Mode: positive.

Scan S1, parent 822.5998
Top [above 50% of base peak]:
681.5814 [C45H77O4+], 184.0735 [C5H15NO4P+]
High [15-50%]:
395.3521 [C25H47O3+]
Low [below 4%]:
785.7228
Annotation?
Ion formula probably C47H85NO8P+. Class: Glycerophospholipids.

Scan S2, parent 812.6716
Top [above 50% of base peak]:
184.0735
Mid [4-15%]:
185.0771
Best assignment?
Probably SM 42:3;O2, C47H91N2O6P, as [M+H]+. The selected precursor is its M+1 isotope peak.

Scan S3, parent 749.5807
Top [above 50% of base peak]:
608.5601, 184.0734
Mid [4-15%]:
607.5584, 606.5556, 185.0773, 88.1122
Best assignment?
Losses from the precursor: C2H8NO4P to 608.5601. Fragments with one fitting formula: 88.1122 C5H14N+.

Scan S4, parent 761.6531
Top [above 50% of base peak]:
184.0735 [C5H15NO4P+]
Low [below 4%]:
185.0767
What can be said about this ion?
Ion C43H90N2O6P+, likely [M+H]+ of C43H89N2O6P; structure open.

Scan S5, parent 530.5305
Top [above 50% of base peak]:
264.2690 [C18H34N+]
Mid [4-15%]:
530.5297 [C36H68NO+ precursor]
Best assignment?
Ion formula probably C36H68NO+.

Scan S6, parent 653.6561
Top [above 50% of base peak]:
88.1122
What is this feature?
Formula candidates: C41H85N2O3+ 0.60. Top candidate: [M+H]+ of C41H84N2O3. Fragments with one fitting formula: 88.1122 C5H14N+.

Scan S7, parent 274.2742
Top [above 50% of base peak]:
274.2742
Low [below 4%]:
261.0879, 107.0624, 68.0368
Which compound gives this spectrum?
Composition C16H36NO2+; not identified further.

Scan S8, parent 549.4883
Top [above 50% of base peak]:
549.4913 [C35H65O4+ precursor]
High [15-50%]:
95.0856 [C7H11+]
Mid [4-15%]:
411.2643, 363.4329, 351.2050, 207.1105, 197.7866, 123.1180 [C9H15+], 111.8450, 109.1009 [C8H13+], 85.9948, 81.0700 [C6H9+], 71.0857 [C5H11+], 69.0700 [C5H9+], 67.0607, 57.0704 [C4H9+]
Best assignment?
Ion formula probably C35H65O4+.

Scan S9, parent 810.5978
Top [above 50% of base peak]:
751.5259 [C41H77NaO8P+], 627.5321 [C39H72NaO4+], 184.0735, 146.9819 [C2H5NaO4P+]
High [15-50%]:
810.5989 [C44H86NNaO8P+ precursor], 605.5466 [C37H74NaO4+], 86.0966 [C5H12N+]
Mid [4-15%]:
439.0370
Low [below 4%]:
751.4199, 453.1307, 216.2265, 121.0179
Best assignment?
Probably PC 36:1, C44H86NO8P, as [M+Na]+. Another ion of the same compound would help confirm this.

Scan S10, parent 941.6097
Top [above 50% of base peak]:
283.0184 [C6H13NaO9P+]
Mid [4-15%]:
734.5547, 451.1355, 451.0709, 389.1779 [C16H30NaO9+], 370.3622, 360.1802, 262.7305, 135.0276, 109.9007, 72.0642
Which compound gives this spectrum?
Probably PI 40:2, C49H91O13P, as [M+Na]+.

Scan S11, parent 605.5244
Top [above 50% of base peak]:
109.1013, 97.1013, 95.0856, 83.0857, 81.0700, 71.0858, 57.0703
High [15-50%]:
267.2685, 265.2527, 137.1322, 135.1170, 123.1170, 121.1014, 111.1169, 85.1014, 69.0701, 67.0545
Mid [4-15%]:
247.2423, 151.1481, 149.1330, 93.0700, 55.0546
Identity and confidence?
Formula candidates: C37H69N2O4+ 0.43. Fragments with one fitting formula: 151.1481 C11H19+, 149.1330 C11H17+, 137.1322 C10H17+, 135.1170 C10H15+, 123.1170 C9H15+, 121.1014 C9H13+, 111.1169 C8H15+, 109.1013 C8H13+, 97.1013 C7H13+, 95.0856 C7H11+, 93.0700 C7H9+, 85.1014 C6H13+, 83.0857 C6H11+, 81.0700 C6H9+, 71.0858 C5H11+, 69.0701 C5H9+, 67.0545 C5H7+, 57.0703 C4H9+, 55.0546 C4H7+.

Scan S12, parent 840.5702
Top [above 50% of base peak]:
207.9982 [C3H8NNaO6P+], 184.0733
Mid [4-15%]:
633.5861, 511.8649, 484.9156, 390.9713, 302.1861 [C13H30NNaO3P+], 185.0774, 107.9302, 90.0120
Annotation?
Probably PS 38:1, C44H84NO10P, as [M+Na]+. Another ion of the same compound would help confirm this.

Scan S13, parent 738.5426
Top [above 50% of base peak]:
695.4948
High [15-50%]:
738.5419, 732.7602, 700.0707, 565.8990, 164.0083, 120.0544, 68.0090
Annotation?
Ion formula probably C40H78NNaO7P+.

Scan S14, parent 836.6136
Top [above 50% of base peak]:
836.6124 [C46H88NNaO8P+ precursor], 653.5497, 146.9818 [C2H5NaO4P+]
High [15-50%]:
777.5430 [C43H79NaO8P+], 86.0966 [C5H12N+]
Mid [4-15%]:
631.5654, 518.9972, 307.7261, 266.7839
What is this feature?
Ion C46H88NNaO8P+, likely [M+Na]+ of C46H88NO8P; structure open. Class: Glycerophospholipids. This scan alone may not settle the call.

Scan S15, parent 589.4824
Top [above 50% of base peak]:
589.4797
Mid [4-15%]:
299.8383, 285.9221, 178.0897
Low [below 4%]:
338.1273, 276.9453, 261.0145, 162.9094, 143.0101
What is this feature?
Composition C35H66NaO5+; not identified further. Another ion of the same compound would help confirm this.

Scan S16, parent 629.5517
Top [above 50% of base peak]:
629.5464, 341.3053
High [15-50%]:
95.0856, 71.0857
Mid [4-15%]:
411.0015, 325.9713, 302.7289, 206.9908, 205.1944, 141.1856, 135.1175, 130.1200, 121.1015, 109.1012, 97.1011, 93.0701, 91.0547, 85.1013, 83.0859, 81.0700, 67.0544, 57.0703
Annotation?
Formula candidates: C41H73O4+ 0.79. Top candidate: [M+H]+ of C41H72O4. Under C41H73O4+: fragments: 341.3053 C21H41O3+, 205.1944 C15H25+, 135.1175 C10H15+, 121.1015 C9H13+, 109.1012 C8H13+, 97.1011 C7H13+, 95.0856 C7H11+, 93.0701 C7H9+, 91.0547 C7H7+, 85.1013 C6H13+, 83.0859 C6H11+, 81.0700 C6H9+, 71.0857 C5H11+, 67.0544 C5H7+, 57.0703 C4H9+.

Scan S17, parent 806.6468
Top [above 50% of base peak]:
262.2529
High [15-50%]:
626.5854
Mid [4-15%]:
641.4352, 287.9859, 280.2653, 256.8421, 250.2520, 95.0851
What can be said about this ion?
Losses from the precursor: C6H12O6 to 626.5854. Fragments with one fitting formula: 95.0851 C7H11+.

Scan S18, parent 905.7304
Top [above 50% of base peak]:
184.0732 [C5H15NO4P+]
High [15-50%]:
788.6091
Mid [4-15%]:
599.7873, 221.0497, 82.0651 [C5H8N+]
Best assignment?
Tentatively the lipid PS O-44:1 (C50H98NO9P, [M+NH4]+).

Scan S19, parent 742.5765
Top [above 50% of base peak]:
353.3053 [C22H41O3+], 339.2903 [C21H39O3+]
High [15-50%]:
404.2913 [C21H43NO4P+]
Mid [4-15%]:
503.7626, 452.3028, 412.1256, 390.2763 [C20H41NO4P+], 83.0857 [C6H11+], 74.9947, 59.0605, 59.0007
Which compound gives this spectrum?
Ion formula probably C42H81NO7P+.

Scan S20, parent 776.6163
Top [above 50% of base peak]:
184.0736 [C5H15NO4P+]
Mid [4-15%]:
59.0608
Which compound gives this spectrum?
Ion C43H87NO8P+, likely [M+H]+ of C43H86NO8P; structure open.

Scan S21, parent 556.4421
Top [above 50% of base peak]:
314.2774, 313.2738
High [15-50%]:
538.5269, 371.2265 [C16H35O9+], 133.0857 [C6H13O3+], 89.0599 [C4H9O2+], 85.1013 [C6H13+], 71.0858 [C5H11+], 57.0703 [C4H9+]
Mid [4-15%]:
327.2030 [C14H31O8+], 257.2469 [C16H33O2+], 210.7963, 187.9180, 177.1124 [C8H17O4+], 113.1424, 110.9452, 75.0444 [C3H7O2+], 57.0338 [C3H5O+]
What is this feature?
Composition C28H62NO9+; not identified further. Class: Organooxygen compounds.

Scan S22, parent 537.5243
Top [above 50% of base peak]:
85.1013 [C6H13+], 71.0858 [C5H11+], 57.0703 [C4H9+]
High [15-50%]:
537.5199 [C35H69O3+ precursor], 57.0340 [C3H5O+]
Mid [4-15%]:
193.2316, 176.8367, 145.1247, 127.1484 [C9H19+], 95.0860 [C7H11+], 83.0855 [C6H11+], 81.0702 [C6H9+], 74.0633, 57.0363
Annotation?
Ion formula probably C35H69O3+.

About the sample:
Organism or sample type: Homo sapiens
Instrument: Thermo Q Exactive Orbitrap
Extract: butanol-methanol 1:1
Strain: 22Rv1
Material: prostate cancer cells
Genotype: wild type control
Sample: condition: 22rv1_CTL; chromatography: Reversed phase; Acquity CSH C18 (100 x 2.1mm, 1.7um)
Project: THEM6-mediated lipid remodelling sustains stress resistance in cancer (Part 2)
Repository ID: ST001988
